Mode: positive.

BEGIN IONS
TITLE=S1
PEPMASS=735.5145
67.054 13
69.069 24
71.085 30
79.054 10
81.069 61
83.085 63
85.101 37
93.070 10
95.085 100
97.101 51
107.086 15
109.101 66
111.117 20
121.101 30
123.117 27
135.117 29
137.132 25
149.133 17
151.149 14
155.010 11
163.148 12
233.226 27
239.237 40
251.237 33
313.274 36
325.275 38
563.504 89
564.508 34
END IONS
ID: Tentative composition C39H76O10P+. It comes off at 993 s.
Annotated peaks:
67.054 C5H7+
69.069 C5H9+
71.085 C5H11+
79.054 C6H7+
81.069 C6H9+
83.085 C6H11+
85.101 C6H13+
93.070 C7H9+
95.085 C7H11+
97.101 C7H13+
107.086 C8H11+
109.101 C8H13+
111.117 C8H15+
121.101 C9H13+
123.117 C9H15+
135.117 C10H15+
137.132 C10H17+
149.133 C11H17+
151.149 C11H19+
155.010 C3H8O5P+
163.148 C12H19+
233.226 C17H29+
239.237 C16H31O+
251.237 C17H31O+
313.274 C19H37O3+
325.275 C20H37O3+
563.504 C36H67O4+

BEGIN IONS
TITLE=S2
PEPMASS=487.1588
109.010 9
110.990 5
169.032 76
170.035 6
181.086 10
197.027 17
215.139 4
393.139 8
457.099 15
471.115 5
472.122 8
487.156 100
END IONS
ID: Candidate ion formulas, none certain: C17H31N2O12S+ 0.42. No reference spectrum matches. It comes off at 401 s.

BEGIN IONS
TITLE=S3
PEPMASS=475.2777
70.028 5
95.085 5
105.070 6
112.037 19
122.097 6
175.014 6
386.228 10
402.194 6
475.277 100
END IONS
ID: Tentative composition C24H40N2NaO6+. It comes off at 674 s.
Annotated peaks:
70.028 C3H4NO+
95.085 C7H11+
105.070 C8H9+
112.037 C3H7NNaO2+
122.097 C8H12N+
475.277 precursor

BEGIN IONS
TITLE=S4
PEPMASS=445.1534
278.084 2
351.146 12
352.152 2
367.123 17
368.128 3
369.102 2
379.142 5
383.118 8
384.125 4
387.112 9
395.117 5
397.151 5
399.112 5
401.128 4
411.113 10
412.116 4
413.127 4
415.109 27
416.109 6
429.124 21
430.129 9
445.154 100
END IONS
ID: Ion C21H25N4O5S+, likely [M+H]+ of C21H24N4O5S; structure open. It comes off at 354 s.
Annotated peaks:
278.084 C14H16NO3S+
351.146 C19H19N4O3+ (C2H6O2S lost)
367.123 C19H19N4O2S+ (C2H6O3 lost)
369.102 C18H17N4O3S+ (C3H8O2 lost)
379.142 C20H19N4O4+ (CH6OS lost)
383.118 C19H19N4O3S+ (C2H6O2 lost)
387.112 C18H19N4O4S+ (C3H6O lost)
395.117 C20H19N4O3S+ (CH6O2 lost)
397.151 C20H21N4O5+ (CH4S lost)
399.112 C19H19N4O4S+ (C2H6O lost)
401.128 C19H21N4O4S+ (C2H4O lost)
411.113 C20H19N4O4S+ (CH6O lost)
413.127 C20H21N4O4S+ (CH4O lost)
429.124 C20H21N4O5S+ (CH4 lost)
445.154 precursor

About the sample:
Source: Burkholderia
Instrument: impact
Time: 24 h
Extract: ethyl acetate
Medium: LB
Strain: Burkholderia cenocepacia C5424
Project: Burkholderia trimethoprim LB
Keywords: Burkholderia, Trimethoprim
